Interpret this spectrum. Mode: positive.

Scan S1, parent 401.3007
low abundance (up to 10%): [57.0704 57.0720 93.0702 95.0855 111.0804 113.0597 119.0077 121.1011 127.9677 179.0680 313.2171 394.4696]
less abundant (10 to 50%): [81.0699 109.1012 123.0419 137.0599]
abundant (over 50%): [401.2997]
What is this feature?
Fragments with one fitting formula: 137.0599 C8H9O2+, 121.1011 C9H13+, 113.0597 C6H9O2+, 111.0804 C7H11O+, 109.1012 C8H13+, 95.0855 C7H11+, 93.0702 C7H9+, 81.0699 C6H9+, 57.0704 C4H9+. It comes off at 418 s.

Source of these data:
Species: Homo sapiens
MS platform: Q Exactive
Clinical group: schizophrenia
Method: positive mode, Q Exactive
Material: stool
Study: Schizophrenia and aging study
Accession: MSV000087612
